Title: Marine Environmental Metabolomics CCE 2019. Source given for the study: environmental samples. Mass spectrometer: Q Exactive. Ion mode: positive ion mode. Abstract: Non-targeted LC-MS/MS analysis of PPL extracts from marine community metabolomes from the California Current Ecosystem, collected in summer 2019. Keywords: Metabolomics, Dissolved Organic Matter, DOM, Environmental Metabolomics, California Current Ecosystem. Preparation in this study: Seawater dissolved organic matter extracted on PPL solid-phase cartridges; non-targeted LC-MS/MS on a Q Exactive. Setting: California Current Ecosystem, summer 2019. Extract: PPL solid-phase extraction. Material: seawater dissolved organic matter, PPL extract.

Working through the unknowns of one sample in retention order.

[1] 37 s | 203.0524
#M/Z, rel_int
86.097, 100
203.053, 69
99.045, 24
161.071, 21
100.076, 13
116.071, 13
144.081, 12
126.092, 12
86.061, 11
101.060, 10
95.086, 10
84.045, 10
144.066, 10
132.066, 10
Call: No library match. No formula scored well. Fragments with one fitting formula: 101.060 C5H9O2+.

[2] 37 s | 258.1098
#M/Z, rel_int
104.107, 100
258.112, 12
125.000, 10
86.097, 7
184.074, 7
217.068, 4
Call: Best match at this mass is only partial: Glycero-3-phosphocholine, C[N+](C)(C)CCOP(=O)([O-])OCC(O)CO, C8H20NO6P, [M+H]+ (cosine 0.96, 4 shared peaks). Formula candidates: C8H21NO6P+ 0.56; C10H21KNO4+ 0.09. If C8H21NO6P+: assigned ions: 184.074 C5H15NO4P+, 125.000 C2H6O4P+, 104.107 C5H14NO+, 86.097 C5H12N+.

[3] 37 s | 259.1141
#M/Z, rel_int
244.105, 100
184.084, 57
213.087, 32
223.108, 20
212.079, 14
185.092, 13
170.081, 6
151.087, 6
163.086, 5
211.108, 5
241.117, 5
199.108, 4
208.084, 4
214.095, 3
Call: The ion is C8H21NO6P+. The selected precursor is its M+1 isotope peak.

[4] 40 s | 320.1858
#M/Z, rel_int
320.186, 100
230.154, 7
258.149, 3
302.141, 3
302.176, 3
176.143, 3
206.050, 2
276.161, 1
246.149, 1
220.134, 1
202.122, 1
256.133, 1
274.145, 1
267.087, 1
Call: Ion formula probably C18H26NO4+.
Fragment ions: 320.186: C18H26NO4+ (precursor); 302.176: C18H24NO3+ (H2O lost); 276.161: C16H22NO3+ (C2H4O lost); 274.145: C16H20NO3+ (C2H6O lost); 258.149: C16H20NO2+ (C2H6O2 lost); 256.133: C16H18NO2+ (C2H8O2 lost); 230.154: C15H20NO+ (C3H6O3 lost); 220.134: C13H18NO2+ (C5H8O2 lost); 176.143: C12H18N+ (C6H8O4 lost)

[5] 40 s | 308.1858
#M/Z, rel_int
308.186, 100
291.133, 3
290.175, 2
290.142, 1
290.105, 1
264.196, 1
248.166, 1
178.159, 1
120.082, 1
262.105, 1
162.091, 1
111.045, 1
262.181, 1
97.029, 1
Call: Ion formula probably C17H26NO4+.
Fragment ions: 308.186: C17H26NO4+ (precursor); 290.175: C17H24NO3+ (H2O lost); 264.196: C16H26NO2+ (CO2 lost); 262.181: C16H24NO2+ (CH2O2 lost); 248.166: C15H22NO2+ (C2H4O2 lost); 178.159: C12H20N+ (C5H6O4 lost); 162.091: C10H12NO+ (C7H14O3 lost); 120.082: C8H10N+ (C9H16O4 lost); 111.045: C6H7O2+ (C11H19NO2 lost); 97.029: C5H5O2+

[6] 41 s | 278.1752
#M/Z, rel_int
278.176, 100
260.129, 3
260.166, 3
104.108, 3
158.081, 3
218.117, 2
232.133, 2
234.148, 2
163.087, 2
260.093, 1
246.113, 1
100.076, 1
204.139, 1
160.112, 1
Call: Ion formula probably C16H24NO3+.
Fragment ions: 278.176: C16H24NO3+ (precursor); 260.166: C16H22NO2+ (H2O lost); 232.133: C14H18NO2+ (C2H6O lost); 204.139: C13H18NO+ (C3H6O2 lost); 160.112: C11H14N+ (C5H10O3 lost); 158.081: C7H12NO3+ (C9H12 lost); 104.108: C5H14NO+ (C11H10O2 lost); 100.076: C5H10NO+ (C11H14O2 lost)

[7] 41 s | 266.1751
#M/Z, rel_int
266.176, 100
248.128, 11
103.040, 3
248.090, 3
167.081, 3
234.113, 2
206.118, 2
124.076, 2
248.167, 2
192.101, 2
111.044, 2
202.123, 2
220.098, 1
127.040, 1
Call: Ion formula probably C15H24NO3+.

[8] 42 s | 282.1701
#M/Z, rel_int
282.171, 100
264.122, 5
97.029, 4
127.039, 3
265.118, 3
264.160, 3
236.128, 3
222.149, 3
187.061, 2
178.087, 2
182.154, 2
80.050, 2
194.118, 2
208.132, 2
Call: Likely formula C15H23NO4 ([M+H]+, ion C15H24NO4+).
Fragment ions: 282.171: C15H24NO4+ (precursor); 264.160: C15H22NO3+ (H2O lost); 194.118: C11H16NO2+ (C4H8O2 lost); 182.154: C11H20NO+ (C4H4O3 lost); 178.087: C10H12NO2+ (C5H12O2 lost); 127.039: C6H7O3+ (C9H17NO lost); 97.029: C5H5O2+ (C10H19NO2 lost); 80.050: C5H6N+

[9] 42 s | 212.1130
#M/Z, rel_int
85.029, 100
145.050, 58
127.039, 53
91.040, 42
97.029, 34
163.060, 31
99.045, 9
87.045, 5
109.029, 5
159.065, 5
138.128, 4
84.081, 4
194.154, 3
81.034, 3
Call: [M+NH4]+ of C7H14O6; a weak lead is Methyl beta-galactoside, COC1OC(CO)C(O)C(O)C1O or something close to it.
Chance of each structure for C7H14O6 [M+NH4]+: Methyl beta-galactoside, COC1OC(CO)C(O)C(O)C1O 0.51; 1-(5-hydroxy-4-methoxy-1,3-dioxan-2-yl)ethane-1,2-diol, COC1OC(C(O)CO)OCC1O 0.11; not listed 0.38
Fragment ions: 163.060: C6H11O5+ (CH7NO lost); 159.065: C7H11O4+ (2 H2O + NH3 lost); 145.050: C6H9O4+ (CH9NO2 lost); 127.039: C6H7O3+ (CH11NO3 lost); 109.029: C6H5O2+ (CH13NO4 lost); 99.045: C5H7O2+ (C2H11NO4 lost); 97.029: C5H5O2+ (C2H13NO4 lost); 91.040: C3H7O3+ (C4H11NO3 lost); 87.045: C4H7O2+ (C3H11NO4 lost); 85.029: C4H5O2+ (C3H13NO4 lost)

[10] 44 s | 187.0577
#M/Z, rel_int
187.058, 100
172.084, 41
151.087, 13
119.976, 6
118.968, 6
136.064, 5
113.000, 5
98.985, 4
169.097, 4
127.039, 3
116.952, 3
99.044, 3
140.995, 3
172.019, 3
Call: Ion formula probably C6H12NaO5+. This scan alone may not settle the call.

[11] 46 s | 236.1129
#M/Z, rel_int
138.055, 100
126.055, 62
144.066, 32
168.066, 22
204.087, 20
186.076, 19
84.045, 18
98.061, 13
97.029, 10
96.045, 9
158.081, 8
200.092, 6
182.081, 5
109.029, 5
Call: Likely Methyl 2-acetamido-2-deoxy-glucopyranoside, COC1OC(CO)C(O)C(O)C1NC(C)=O or a close isomer (C9H17NO6, [M+H]+).
Fragment ions: 204.087: C8H14NO5+ (CH4O lost); 200.092: C9H14NO4+ (2 H2O lost); 186.076: C8H12NO4+ (CH6O2 lost); 182.081: C9H12NO3+ (3 H2O lost); 168.066: C8H10NO3+ (CH8O3 lost); 158.081: C7H12NO3+ (C2H6O3 lost); 144.066: C6H10NO3+ (C3H8O3 lost); 138.055: C7H8NO2+ (C2H10O4 lost); 126.055: C6H8NO2+ (C3H10O4 lost); 109.029: C6H5O2+ (C3H13NO4 lost); 98.061: C5H8NO+ (C4H10O5 lost); 97.029: C5H5O2+ (C4H13NO4 lost); 96.045: C5H6NO+ (C4H12O5 lost); 84.045: C4H6NO+ (C5H12O5 lost)

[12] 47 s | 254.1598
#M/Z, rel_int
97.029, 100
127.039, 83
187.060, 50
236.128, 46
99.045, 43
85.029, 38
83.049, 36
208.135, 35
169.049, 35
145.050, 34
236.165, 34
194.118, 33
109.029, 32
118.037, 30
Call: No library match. No formula scored well.

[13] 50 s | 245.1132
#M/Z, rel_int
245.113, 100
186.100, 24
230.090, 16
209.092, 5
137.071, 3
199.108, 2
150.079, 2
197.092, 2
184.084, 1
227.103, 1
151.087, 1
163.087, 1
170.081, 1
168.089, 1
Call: Likely Palythine, COC1=C(NCC(=O)O)CC(O)(CO)CC1=N (C10H16N2O5, [M+H]+).
Chance of each structure for C10H16N2O5 [M+H]+: Palythine, COC1=C(NCC(=O)O)CC(O)(CO)CC1=N 0.79; not listed 0.21
Fragment ions: 245.113: C10H17N2O5+ (precursor); 230.090: C9H14N2O5+•; 227.103: C10H15N2O4+ (H2O lost); 209.092: C10H13N2O3+ (2 H2O lost); 199.108: C9H15N2O3+ (CH2O2 lost); 197.092: C9H13N2O3+ (CH4O2 lost); 151.087: C8H11N2O+ (C2H6O4 lost); 137.071: C7H9N2O+ (C3H8O4 lost)

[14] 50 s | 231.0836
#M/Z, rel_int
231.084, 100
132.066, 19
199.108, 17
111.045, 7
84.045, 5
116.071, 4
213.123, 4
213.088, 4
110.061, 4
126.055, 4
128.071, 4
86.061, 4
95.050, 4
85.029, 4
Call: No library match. No formula scored well. Fragments with one fitting formula: 128.071 C6H10NO2+, 95.050 C6H7O+.

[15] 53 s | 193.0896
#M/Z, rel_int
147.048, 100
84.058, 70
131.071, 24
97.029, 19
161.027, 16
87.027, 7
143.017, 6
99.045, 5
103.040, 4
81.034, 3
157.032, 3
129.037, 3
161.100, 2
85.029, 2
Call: Ion formula probably C8H17O3S+. This scan alone may not settle the call.
Chance of each structure for C8H17O3S [M]+: COC(=O)CC(O)CC[S+](C)C (in silico) 0.10; not listed 0.90
Fragment ions: 147.048: C6H11O2S+ (C2H6O lost); 131.071: C6H11O3+ (C2H6S lost); 99.045: C5H7O2+ (C3H10OS lost); 97.029: C5H5O2+ (C3H12OS lost); 87.027: C4H7S+ (C4H10O3 lost)

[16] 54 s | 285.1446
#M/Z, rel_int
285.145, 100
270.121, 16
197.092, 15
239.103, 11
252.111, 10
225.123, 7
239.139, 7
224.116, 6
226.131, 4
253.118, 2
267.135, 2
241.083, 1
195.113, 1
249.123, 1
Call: Likely Palythene, CC=CNC1=C(OC)C(=NCC(=O)O)CC(O)(CO)C1 (C13H20N2O5, [M+H]+).
Chance of each structure for C13H20N2O5 [M+H]+: Palythene, CC=CNC1=C(OC)C(=NCC(=O)O)CC(O)(CO)C1 0.76; not listed 0.24
Fragment ions: 285.145: C13H21N2O5+ (precursor); 270.121: C12H18N2O5+•; 267.135: C13H19N2O4+ (H2O lost); 252.111: C12H16N2O4+•; 241.083: C10H13N2O5+ (C3H8 lost); 239.139: C12H19N2O3+ (CH2O2 lost); 239.103: C11H15N2O4+ (C2H6O lost); 225.123: C11H17N2O3+ (*N=C1CC(O)(CO)CC(NC=CC)=C1OC); 224.116: C11H16N2O3+•; 197.092: C9H13N2O3+ (C4H8O2 lost)

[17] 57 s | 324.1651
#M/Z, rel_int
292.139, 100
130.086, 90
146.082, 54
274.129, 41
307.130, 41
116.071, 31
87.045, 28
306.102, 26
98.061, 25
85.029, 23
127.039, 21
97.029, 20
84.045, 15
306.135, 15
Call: Ion formula probably C13H26NO8+.
Fragment ions: 274.129: C12H20NO6+ (CH6O2 lost); 146.082: C6H12NO3+ (C7H14O5 lost); 130.086: C6H12NO2+ (C7H14O6 lost); 127.039: C6H7O3+ (C7H19NO5 lost); 116.071: C5H10NO2+; 98.061: C5H8NO+; 97.029: C5H5O2+; 87.045: C4H7O2+; 85.029: C4H5O2+; 84.045: C4H6NO+

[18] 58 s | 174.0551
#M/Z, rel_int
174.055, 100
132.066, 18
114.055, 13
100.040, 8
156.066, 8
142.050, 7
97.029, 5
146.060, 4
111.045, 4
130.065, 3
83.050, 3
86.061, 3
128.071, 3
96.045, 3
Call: Likely formula C10H7NO2 ([M+H]+, ion C10H8NO2+).

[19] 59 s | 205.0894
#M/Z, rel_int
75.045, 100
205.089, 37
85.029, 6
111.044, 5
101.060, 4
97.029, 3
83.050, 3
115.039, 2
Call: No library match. Formula candidates: C9H17O3S+ 0.89. If C9H17O3S+: fragments: 111.044 C6H7O2+, 101.060 C5H9O2+, 85.029 C4H5O2+, 75.045 C3H7O2+.

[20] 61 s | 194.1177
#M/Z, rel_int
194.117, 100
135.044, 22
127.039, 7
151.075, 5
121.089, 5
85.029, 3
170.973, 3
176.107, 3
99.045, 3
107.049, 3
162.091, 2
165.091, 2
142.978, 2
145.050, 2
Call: Likely formula C11H15NO2 ([M+H]+, ion C11H16NO2+).
Fragment ions: 194.117: C11H16NO2+ (precursor); 165.091: C10H13O2+ (CH3N lost); 162.091: C10H12NO+ (CH4O lost); 151.075: C9H11O2+ (C2H5N lost); 135.044: C8H7O2+ (C3H9N lost); 121.089: C8H11N+•; 107.049: C7H7O+ (C4H9NO lost); 99.045: C5H7O2+ (C6H9N lost); 85.029: C4H5O2+ (C7H11N lost)

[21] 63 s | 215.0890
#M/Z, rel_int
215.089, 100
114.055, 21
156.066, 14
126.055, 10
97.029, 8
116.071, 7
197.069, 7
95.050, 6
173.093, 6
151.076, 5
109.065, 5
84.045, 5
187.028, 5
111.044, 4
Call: Ion formula probably C8H16NaO5+. This scan alone may not settle the call.

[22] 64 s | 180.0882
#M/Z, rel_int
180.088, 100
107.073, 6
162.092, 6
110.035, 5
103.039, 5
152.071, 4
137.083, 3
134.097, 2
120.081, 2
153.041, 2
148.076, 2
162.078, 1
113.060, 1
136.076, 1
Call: Likely formula C7H9N5O ([M+H]+, ion C7H10N5O+).

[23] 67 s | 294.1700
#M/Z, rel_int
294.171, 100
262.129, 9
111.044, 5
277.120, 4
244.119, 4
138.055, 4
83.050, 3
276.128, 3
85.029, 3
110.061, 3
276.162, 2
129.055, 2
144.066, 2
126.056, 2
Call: Ion formula probably C16H24NO4+.
Fragment ions: 294.171: C16H24NO4+ (precursor); 144.066: C6H10NO3+ (C10H14O lost); 138.055: C7H8NO2+ (C9H16O2 lost); 129.055: C6H9O3+ (C10H15NO lost); 126.056: C6H8NO2+ (C10H16O2 lost); 111.044: C6H7O2+ (C10H17NO2 lost); 110.061: C6H8NO+ (C10H16O3 lost); 85.029: C4H5O2+; 83.050: C5H7O+

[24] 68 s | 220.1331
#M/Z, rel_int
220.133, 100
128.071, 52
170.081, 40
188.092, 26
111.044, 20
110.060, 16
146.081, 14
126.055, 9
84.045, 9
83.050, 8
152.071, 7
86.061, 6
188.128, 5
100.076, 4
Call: Likely formula C13H17NO2 ([M+H]+, ion C13H18NO2+).
Fragment ions: 220.133: C13H18NO2+ (precursor); 152.071: C8H10NO2+ (C5H8 lost); 128.071: C6H10NO2+ (C7H8 lost); 126.055: C6H8NO2+ (C7H10 lost); 111.044: C6H7O2+ (C7H11N lost); 110.060: C6H8NO+ (C7H10O lost); 100.076: C5H10NO+ (C8H8O lost); 86.061: C4H8NO+ (C9H10O lost); 84.045: C4H6NO+ (C9H12O lost); 83.050: C5H7O+ (C8H11NO lost)

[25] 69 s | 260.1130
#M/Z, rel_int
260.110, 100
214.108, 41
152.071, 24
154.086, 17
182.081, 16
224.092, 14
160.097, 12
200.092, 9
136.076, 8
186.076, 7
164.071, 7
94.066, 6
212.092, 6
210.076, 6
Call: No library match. No formula scored well. Precursor loses 2 H2O to 224.092, CH2O2 to 214.108, C2H4O2 to 200.092. Fragments with one fitting formula: 94.066 C6H8N+.

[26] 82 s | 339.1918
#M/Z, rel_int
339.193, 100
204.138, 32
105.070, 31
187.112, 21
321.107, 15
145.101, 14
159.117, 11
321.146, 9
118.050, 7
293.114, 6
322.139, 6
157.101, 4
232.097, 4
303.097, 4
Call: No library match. No formula scored well. Fragments with one fitting formula: 159.117 C12H15+, 118.050 C4H8NO3+, 105.070 C8H9+.

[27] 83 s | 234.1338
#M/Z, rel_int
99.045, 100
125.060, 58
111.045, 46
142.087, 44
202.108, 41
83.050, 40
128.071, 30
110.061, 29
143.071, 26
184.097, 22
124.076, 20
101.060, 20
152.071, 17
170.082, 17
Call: [M+H]+ of C10H19NO5; a weak lead is N-(4-hydroxy-2,5-dimethoxy-6-methyloxan-3-yl)acetamide, COC1OC(C)C(OC)C(O)C1NC(C)=O or something close to it.
Fragment ions: 202.108: C9H16NO4+ (CH4O lost); 184.097: C9H14NO3+ (CH6O2 lost); 170.082: C8H12NO3+ (C2H8O2 lost); 152.071: C8H10NO2+ (C2H10O3 lost); 143.071: C7H11O3+ (C3H9NO2 lost); 142.087: C7H12NO2+ (C3H8O3 lost); 128.071: C6H10NO2+ (C4H10O3 lost); 125.060: C7H9O2+ (C3H11NO3 lost); 124.076: C7H10NO+ (C3H10O4 lost); 111.045: C6H7O2+ (C4H13NO3 lost); 110.061: C6H8NO+ (C4H12O4 lost); 101.060: C5H9O2+ (C5H11NO3 lost); 99.045: C5H7O2+ (C5H13NO3 lost); 83.050: C5H7O+ (C5H13NO4 lost)

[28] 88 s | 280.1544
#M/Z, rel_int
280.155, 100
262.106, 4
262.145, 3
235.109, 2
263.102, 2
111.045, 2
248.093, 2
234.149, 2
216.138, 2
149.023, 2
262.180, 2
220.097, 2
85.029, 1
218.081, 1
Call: Ion formula probably C15H22NO4+.
Fragment ions: 280.155: C15H22NO4+ (precursor); 262.145: C15H20NO3+ (H2O lost); 234.149: C14H20NO2+ (CH2O2 lost); 220.097: C12H14NO3+ (C3H8O lost); 216.138: C14H18NO+ (CH2O2 + H2O lost); 149.023: C8H5O3+ (C7H17NO lost); 111.045: C6H7O2+ (C9H15NO2 lost); 85.029: C4H5O2+ (C11H17NO2 lost)

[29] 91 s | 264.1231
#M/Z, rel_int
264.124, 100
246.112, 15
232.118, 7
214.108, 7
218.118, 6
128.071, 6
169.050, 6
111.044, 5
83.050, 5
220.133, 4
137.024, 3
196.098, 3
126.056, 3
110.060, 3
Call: The ion is C14H18NO4+.
Fragment ions: 264.124: C14H18NO4+ (precursor); 220.133: C13H18NO2+ (CO2 lost); 218.118: C13H16NO2+ (CH2O2 lost); 214.108: C10H16NO4+ (C4H2 lost); 196.098: C10H14NO3+ (C4H4O lost); 169.050: C8H9O4+ (C6H9N lost); 137.024: C7H5O3+ (C7H13NO lost); 128.071: C6H10NO2+ (C8H8O2 lost); 126.056: C6H8NO2+ (C8H10O2 lost); 111.044: C6H7O2+ (C8H11NO2 lost); 110.060: C6H8NO+ (C8H10O3 lost); 83.050: C5H7O+ (C9H11NO3 lost)
